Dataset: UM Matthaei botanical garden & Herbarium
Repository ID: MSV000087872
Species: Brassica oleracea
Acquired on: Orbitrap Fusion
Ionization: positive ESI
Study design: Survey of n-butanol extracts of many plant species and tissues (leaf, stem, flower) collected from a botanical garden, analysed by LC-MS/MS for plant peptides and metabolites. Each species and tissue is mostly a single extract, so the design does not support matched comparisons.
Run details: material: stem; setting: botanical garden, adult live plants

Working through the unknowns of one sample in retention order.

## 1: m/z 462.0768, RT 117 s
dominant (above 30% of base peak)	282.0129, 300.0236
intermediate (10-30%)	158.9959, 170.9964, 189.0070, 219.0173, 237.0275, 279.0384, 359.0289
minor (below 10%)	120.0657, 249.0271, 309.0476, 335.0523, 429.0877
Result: Mass differences fit C6H10O5 to 300.0236, C6H12O6 to 282.0129. Low-mass fragments fit 120.0657 C4H10NO3+. No formula scored well. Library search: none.

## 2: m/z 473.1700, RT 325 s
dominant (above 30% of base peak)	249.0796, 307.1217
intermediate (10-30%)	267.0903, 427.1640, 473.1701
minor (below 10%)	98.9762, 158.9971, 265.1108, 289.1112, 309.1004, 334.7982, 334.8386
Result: Mass differences fit CH2O2 to 427.1640. Formula candidates: C19H29N4O8S+ 0.28. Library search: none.

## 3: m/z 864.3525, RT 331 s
dominant (above 30% of base peak)	131.0492 [C9H7O+], 161.0597 [C10H9O2+], 163.0754 [C10H11O2+]
intermediate (10-30%)	137.0595 [C8H9O2+], 165.0546 [C9H9O3+], 179.0704 [C10H11O3+], 311.1267
minor (below 10%)	85.0291 [C4H5O2+], 133.0286 [C8H5O2+], 175.0757 [C11H11O2+], 187.0753 [C12H11O2+], 334.8050, 334.8464, 746.3063 [C30H52NO20+ (C8H6O lost)]
Result: Ion formula probably C38H58NO21+. This ion alone may not settle the call.

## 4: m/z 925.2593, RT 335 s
dominant (above 30% of base peak)	617.1484, 925.2570 [precursor]
intermediate (10-30%)	334.8261, 334.8603
minor (below 10%)	209.0813 [C11H13O4+], 322.9654, 531.7075, 666.4393, 746.3479
Result: C39H50NaO24+; most likely C39H50O24 as [M+Na]+. No structure assigned.
Ranked candidates for C39H50O24 [M+Na]+: CC1OC(OC2C(Oc3cc(O)c4c(=O)cc(-c5ccc(OC6OC(COC7OC(CO)C(O)C(O)C7O)C(O)C(O)C6O)cc5)oc4c3)OC(CO)C(O)C2O)C(O)C(O)C1O (in silico): 5%; CC1OC(Oc2cc(O)c3c(=O)c(OC4OC(C)C(OC5OC(CO)C(O)C(O)C5O)C(O)C4O)c(-c4ccc(O)cc4)oc3c2)C(O)C(O)C1OC1OC(CO)C(O)C(O)C1O: 4%; CC1OC(OC2C(Oc3cc(O)c4c(=O)cc(-c5ccc(OC6OC(CO)C(O)C(O)C6OC6OC(CO)C(O)C(O)C6O)cc5)oc4c3)OC(CO)C(O)C2O)C(O)C(O)C1O: 4%; other: 87%

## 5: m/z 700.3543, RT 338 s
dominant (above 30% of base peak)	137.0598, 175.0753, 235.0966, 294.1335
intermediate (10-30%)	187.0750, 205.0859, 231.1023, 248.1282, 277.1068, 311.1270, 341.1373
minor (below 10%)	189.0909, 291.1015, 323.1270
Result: Formula candidates: C34H54NO14+ 0.64. Top candidate: [M+NH4]+ of C34H50O14. If C34H54NO14+: fragment formulas: 323.1270 C20H19O4+, 311.1270 C19H19O4+, 294.1335 C15H20NO5+, 291.1015 C19H15O3+, 277.1068 C15H17O5+, 248.1282 C14H18NO3+, 235.0966 C13H15O4+, 231.1023 C14H15O3+, 205.0859 C12H13O3+, 189.0909 C12H13O2+, 187.0750 C12H11O2+, 175.0753 C11H11O2+, 137.0598 C8H9O2+. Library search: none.

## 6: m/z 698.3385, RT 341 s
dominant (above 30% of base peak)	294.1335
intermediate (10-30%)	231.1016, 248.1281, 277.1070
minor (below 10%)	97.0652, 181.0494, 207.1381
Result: Formula candidates: C34H52NO14+ 0.71. Top candidate: [M+NH4]+ of C34H48O14. If C34H52NO14+: fragment formulas: 294.1335 C15H20NO5+, 277.1070 C15H17O5+, 248.1281 C14H18NO3+, 231.1016 C14H15O3+, 207.1381 C13H19O2+, 97.0652 C6H9O+. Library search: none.

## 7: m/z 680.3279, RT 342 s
dominant (above 30% of base peak)	294.1334 [C15H20NO5+]
intermediate (10-30%)	231.1014 [C14H15O3+], 248.1280 [C14H18NO3+], 277.1071 [C15H17O5+]
minor (below 10%)	97.0652 [C6H9O+], 181.0493
Result: Ion formula probably C32H51NNaO13+. This ion alone may not settle the call.

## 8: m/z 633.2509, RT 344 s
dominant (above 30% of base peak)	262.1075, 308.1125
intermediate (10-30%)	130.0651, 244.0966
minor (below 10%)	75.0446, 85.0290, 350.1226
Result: Formula candidates: C27H41N2O15+ 0.51. Top candidate: [M+NH4]+ of C27H37NO15. If C27H41N2O15+: main product ions: 350.1226 C17H20NO7+, 308.1125 C15H18NO6+, 262.1075 C14H16NO4+, 244.0966 C14H14NO3+, 130.0651 C9H8N+, 75.0446 C3H7O2+. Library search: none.

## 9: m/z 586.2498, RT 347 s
dominant (above 30% of base peak)	209.0807 [C11H13O4+]
intermediate (10-30%)	149.0598 [C9H9O2+], 177.0546 [C10H9O3+], 181.0859 [C10H13O3+], 191.0702 [C11H11O3+]
minor (below 10%)	93.0340, 153.0911 [C9H13O2+], 161.0597 [C10H9O2+], 193.0859 [C11H13O3+]
Result: Tentatively Citrusin B, COc1cc(C(O)C(CO)Oc2c(OC)cc(C=CCO)cc2OC)ccc1OC1OC(CO)C(O)C(O)C1O or a related isomer (C27H36O13, [M+NH4]+).
Ranked candidates for C27H36O13 [M+NH4]+: Citrusin B, COc1cc(C(O)C(CO)Oc2c(OC)cc(C=CCO)cc2OC)ccc1OC1OC(CO)C(O)C(O)C1O: 30%; Guaiacylglycerol beta-sinapyl ether 7-O-glucoside, COc1cc(C(OC2OC(CO)C(O)C(O)C2O)C(CO)Oc2c(OC)cc(C=CCO)cc2OC)ccc1O: 11%; COc1cc(C(O)C(CO)Oc2c(OC)cc(C=CCOC3OC(CO)C(O)C(O)C3O)cc2OC)ccc1O: 3%; other: 56%

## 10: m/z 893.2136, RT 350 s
dominant (above 30% of base peak)	585.1023 [C31H21O12+]
intermediate (10-30%)	457.1102, 458.1136 [C30H18O5+•], 459.1156, 747.1550 [C37H31O17+ (C6H10O4 lost)]
Result: Ion formula probably C43H41O21+. Class: Flavonoids.

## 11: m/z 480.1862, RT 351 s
dominant (above 30% of base peak)	273.0755 [C15H13O5+]
intermediate (10-30%)	137.0233 [C7H5O3+], 227.0701 [C14H11O3+], 255.0650 [C15H11O4+]
minor (below 10%)	179.0337 [C9H7O4+], 199.0750 [C13H11O2+]
Result: C23H30NO10+; most likely C23H26O10 as [M+NH4]+. No structure assigned.

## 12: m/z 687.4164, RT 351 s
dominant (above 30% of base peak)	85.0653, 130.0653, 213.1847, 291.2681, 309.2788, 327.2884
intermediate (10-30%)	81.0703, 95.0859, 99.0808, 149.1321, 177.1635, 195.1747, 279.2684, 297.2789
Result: Low-mass fragments fit 149.1321 C11H17+, 130.0653 C9H8N+, 99.0808 C6H11O+, 95.0859 C7H11+, 85.0653 C5H9O+, 81.0703 C6H9+. Possible markers: 130.0653 (indole methylene). Formula candidates: C45H55N2O4+ 0.21. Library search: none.

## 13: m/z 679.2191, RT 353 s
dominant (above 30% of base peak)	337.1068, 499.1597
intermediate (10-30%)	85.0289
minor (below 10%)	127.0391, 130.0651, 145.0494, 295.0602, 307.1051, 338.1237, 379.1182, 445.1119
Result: Low-mass fragments fit 130.0651 C9H8N+, 127.0391 C6H7O3+, 85.0289 C4H5O2+. No formula scored well. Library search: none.

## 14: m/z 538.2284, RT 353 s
dominant (above 30% of base peak)	137.0597 [C8H9O2+], 175.0753 [C11H11O2+], 311.1276 [C19H19O4+]
intermediate (10-30%)	161.0597 [C10H9O2+], 279.1014 [C18H15O3+], 323.1277, 341.1379 [C20H21O5+ (C6H15NO6 lost)]
minor (below 10%)	149.0597 [C9H9O2+], 187.0754 [C12H11O2+], 193.0859 [C11H13O3+], 205.0861 [C12H13O3+], 251.1064 [C17H15O2+], 291.1012 [C19H15O3+], 329.1381 [C19H21O5+]
Result: Tentatively COc1cc(C2Oc3c(OC)cc(C=CCO)cc3C2COC2OC(CO)C(O)C(O)C2O)ccc1O or a related isomer (C26H32O11, [M+NH4]+). Class: 2-arylbenzofuran flavonoids.
Ranked candidates for C26H32O11 [M+NH4]+: Dehydrodiconiferyl alcohol 4-O-beta-D-glucopyranoside, COc1cc(C2Oc3c(OC)cc(C=CCO)cc3C2CO)ccc1OC1OC(CO)C(O)C(O)C1O: 30%; COc1cc(C2Oc3c(OC)cc(C=CCO)cc3C2COC2OC(CO)C(O)C(O)C2O)ccc1O: 5%; COc1cc(C2Oc3c(OC)cc(C=CCOC4OC(CO)C(O)C(O)C4O)cc3C2CO)ccc1O: 5%; other: 60%

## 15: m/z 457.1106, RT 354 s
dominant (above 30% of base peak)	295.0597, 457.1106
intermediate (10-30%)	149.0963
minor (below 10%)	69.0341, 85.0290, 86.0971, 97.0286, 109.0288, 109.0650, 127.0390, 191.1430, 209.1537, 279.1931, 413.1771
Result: Low-mass fragments fit 149.0963 C10H13O+, 127.0390 C6H7O3+, 109.0650 C7H9O+, 109.0288 C6H5O2+, 97.0286 C5H5O2+, 85.0290 C4H5O2+. No formula scored well. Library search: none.

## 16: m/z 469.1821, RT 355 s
dominant (above 30% of base peak)	191.0814 [C10H11N2O2+], 307.1286 [C15H19N2O5+ (C6H10O5 lost)], 325.1392 [C15H21N2O6+ (C6H8O4 lost)]
intermediate (10-30%)	81.0341 [C5H5O+], 289.1181 [C15H17N2O4+ (C6H12O6 lost)], 331.1287 [C17H19N2O5+ (C4H10O5 lost)], 349.1393 [C17H21N2O6+ (C4H8O4 lost)], 397.1395 [C21H21N2O6+ (H8O4 lost)], 415.1496 [C21H23N2O7+ (3 H2O lost)], 433.1606 [C21H25N2O8+ (2 H2O lost)], 451.1710 [C21H27N2O9+ (H2O lost)]
minor (below 10%)	109.0287 [C6H5O2+], 290.1021 [C15H16NO5+ (C6H13NO5 lost)], 389.1707 [C20H25N2O6+ (CH4O4 lost)]
Result: Ion formula probably C21H29N2O10+.

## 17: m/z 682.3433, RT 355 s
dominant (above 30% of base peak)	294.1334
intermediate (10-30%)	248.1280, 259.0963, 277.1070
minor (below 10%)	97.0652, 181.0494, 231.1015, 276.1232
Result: Formula candidates: C34H52NO13+ 0.68. Top candidate: [M+NH4]+ of C34H48O13. If C34H52NO13+: fragment formulas: 294.1334 C15H20NO5+, 277.1070 C15H17O5+, 276.1232 C15H18NO4+, 259.0963 C15H15O4+, 248.1280 C14H18NO3+, 231.1015 C14H15O3+, 181.0494 C9H9O4+, 97.0652 C6H9O+. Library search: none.

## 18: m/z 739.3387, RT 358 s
dominant (above 30% of base peak)	193.1587 [C13H21O+], 211.1691 [C13H23O2+], 269.0806 [C16H13O4+]
intermediate (10-30%)	109.1014 [C8H13+], 119.0856 [C9H11+], 135.1169 [C10H15+], 175.1482 [C13H19+]
minor (below 10%)	109.0287 [C6H5O2+], 127.0391 [C6H7O3+], 133.1011, 285.0769, 357.0805
Result: Ion formula probably C33H55O18+.

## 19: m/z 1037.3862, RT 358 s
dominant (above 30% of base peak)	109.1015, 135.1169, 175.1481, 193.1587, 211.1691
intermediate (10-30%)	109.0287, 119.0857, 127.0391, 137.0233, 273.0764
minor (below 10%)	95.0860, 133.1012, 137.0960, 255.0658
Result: Low-mass fragments fit 137.0960 C9H13O+, 135.1169 C10H15+, 133.1012 C10H13+, 127.0391 C6H7O3+, 119.0857 C9H11+, 109.1015 C8H13+, 109.0287 C6H5O2+, 95.0860 C7H11+. No formula scored well. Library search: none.

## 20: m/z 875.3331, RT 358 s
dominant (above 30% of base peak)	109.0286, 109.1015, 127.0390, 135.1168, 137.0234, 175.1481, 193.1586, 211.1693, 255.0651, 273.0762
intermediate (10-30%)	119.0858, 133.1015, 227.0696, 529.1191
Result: Low-mass fragments fit 135.1168 C10H15+, 133.1015 C10H13+, 127.0390 C6H7O3+, 119.0858 C9H11+, 109.1015 C8H13+, 109.0286 C6H5O2+. No formula scored well. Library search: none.

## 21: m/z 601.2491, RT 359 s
dominant (above 30% of base peak)	133.1012 [C10H13+], 137.0961 [C9H13O+], 191.1430 [C13H19O+], 209.1535 [C13H21O2+]
intermediate (10-30%)	127.0390 [C6H7O3+], 149.1326 [C11H17+], 167.0703 [C9H11O3+], 231.0499 [C9H11O7+]
minor (below 10%)	107.0859 [C8H11+], 109.0287 [C6H5O2+], 151.1118 [C10H15O+], 168.0735, 173.1325 [C13H17+], 213.0394 [C9H9O6+]
Result: C28H41O14+; most likely C28H40O14 as [M+H]+. No structure assigned.

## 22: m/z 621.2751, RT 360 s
dominant (above 30% of base peak)	109.1015 [C8H13+], 135.1169 [C10H15+], 175.1481 [C13H19+], 193.1587 [C13H21O+], 211.1692 [C13H23O2+]
intermediate (10-30%)	109.0288 [C6H5O2+], 119.0858 [C9H11+], 127.0391 [C6H7O3+], 231.0499 [C9H11O7+]
minor (below 10%)	85.0290 [C4H5O2+], 95.0860 [C7H11+], 133.1012 [C10H13+], 137.0959 [C9H13O+], 213.0395 [C9H9O6+]
Result: C28H45O15+; most likely C28H44O15 as [M+H]+. No structure assigned.

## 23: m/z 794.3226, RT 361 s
dominant (above 30% of base peak)	153.0546 [C8H9O3+], 209.0808 [C11H13O4+], 325.1069 [C19H17O5+], 339.1225 [C20H19O5+], 357.1329 [C20H21O6+]
intermediate (10-30%)	167.0702 [C9H11O3+], 181.0859 [C10H13O3+], 307.0964 [C19H15O4+], 341.1385 [C20H21O5+], 369.1328 [C21H21O6+]
minor (below 10%)	177.0548 [C10H9O3+], 216.0780, 247.0961 [C14H15O4+], 351.1215
Result: Tentatively COc1cc(C(O)C(CO)Oc2c(OC)cc(C3OC(c4cc(OC)c(O)c(OC)c4)C4COCC34)cc2OC)ccc1OC1OC(CO)C(O)C(O)C1O or a related isomer (C38H48O17, [M+NH4]+). Class: Lignan glycosides.

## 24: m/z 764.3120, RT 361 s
dominant (above 30% of base peak)	153.0545 [C8H9O3+], 325.1068 [C19H17O5+], 339.1224 [C20H19O5+], 357.1328 [C20H21O6+]
intermediate (10-30%)	247.0962 [C14H15O4+], 307.0962 [C19H15O4+], 369.1328 [C21H21O6+]
minor (below 10%)	167.0702 [C9H11O3+], 175.0756, 216.0777, 297.1122, 341.1386 [C20H21O5+], 351.1218 [C21H19O5+], 387.1431 [C21H23O7+]
Result: Tentatively COc1cc(C(O)C(CO)Oc2c(OC)cc(C3Oc4c(OC)cc(C=CCO)cc4C3COC3OC(CO)C(O)C(O)C3O)cc2OC)ccc1O or a related isomer (C37H46O16, [M+NH4]+). Class: 2-arylbenzofuran flavonoids.
Ranked candidates for C37H46O16 [M+NH4]+: COc1cc(C(O)C(CO)Oc2c(OC)cc(C3Oc4c(OC)cc(C=CCO)cc4C3COC3OC(CO)C(O)C(O)C3O)cc2OC)ccc1O: 13%; COc1cc(C(O)C(CO)Oc2c(OC)cc(C3Oc4c(OC)cc(C=CCO)cc4C3CO)cc2OC)ccc1OC1OC(CO)C(O)C(O)C1O (in silico): 3%; other: 84%

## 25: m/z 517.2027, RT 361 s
dominant (above 30% of base peak)	130.0652 [C9H8N+], 307.1047 [C15H17NO6+•]
intermediate (10-30%)	146.0600 [C9H8NO+], 160.0756 [C10H10NO+], 306.0969 [C15H16NO6+], 338.1231 [C16H20NO7+ (C6H13NO5 lost)]
minor (below 10%)	85.0289 [C4H5O2+], 174.0549 [C10H8NO2+], 176.0705 [C10H10NO2+], 242.0808 [C14H12NO3+], 260.0916 [C14H14NO4+], 262.1069 [C14H16NO4+], 292.1178 [C15H18NO5+], 469.1576
Result: Tentatively O=C(O)Cc1cn(C2OC(CO)C(O)C(O)C2OC2OC(CO)C(O)C(O)C2O)c2ccccc12 or a related isomer (C22H29NO12, [M+NH4]+).

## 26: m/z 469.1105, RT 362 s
dominant (above 30% of base peak)	469.1102 [precursor]
intermediate (10-30%)	307.0575 [C16H12NaO5+ (C6H10O5 lost)]
minor (below 10%)	130.0652, 307.1024, 451.2637
Result: C22H22NaO10+; most likely C22H22O10 as [M+Na]+. No structure assigned.

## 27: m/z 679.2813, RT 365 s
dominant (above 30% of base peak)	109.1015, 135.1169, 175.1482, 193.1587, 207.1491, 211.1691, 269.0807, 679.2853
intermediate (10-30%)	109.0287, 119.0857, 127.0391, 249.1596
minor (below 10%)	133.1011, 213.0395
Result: Low-mass fragments fit 135.1169 C10H15+, 133.1011 C10H13+, 127.0391 C6H7O3+, 119.0857 C9H11+, 109.1015 C8H13+, 109.0287 C6H5O2+. No formula scored well. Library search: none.

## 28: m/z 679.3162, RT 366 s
dominant (above 30% of base peak)	109.1015 [C8H13+], 135.1169 [C10H15+], 175.1481 [C13H19+], 193.1587 [C13H21O+], 207.1491, 211.1692 [C13H23O2+]
intermediate (10-30%)	109.0287 [C6H5O2+], 119.0857 [C9H11+], 127.0391 [C6H7O3+], 249.1598, 269.0807 [C16H13O4+], 337.1070 [C20H17O5+]
minor (below 10%)	133.1013 [C10H13+], 213.0393 [C9H9O6+]
Result: C31H51O16+; most likely C31H50O16 as [M+H]+. No structure assigned.

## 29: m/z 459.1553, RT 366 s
dominant (above 30% of base peak)	459.1546 [precursor]
intermediate (10-30%)	312.0863 [C17H14NO5+ (C9H9NO lost)], 323.1387 [C19H19N2O3+ (C7H4O3 lost)]
minor (below 10%)	162.0549, 176.0706 [C10H10NO2+], 191.1179 [C11H15N2O+], 284.0916 [C16H14NO4+ (C10H9NO2 lost)], 297.0634, 309.1231 [C18H17N2O3+ (C8H6O3 lost)], 321.1237 [C19H17N2O3+ (C7H6O3 lost)], 441.1441 [C26H21N2O5+ (H2O lost)]
Result: Ion formula probably C26H23N2O6+.
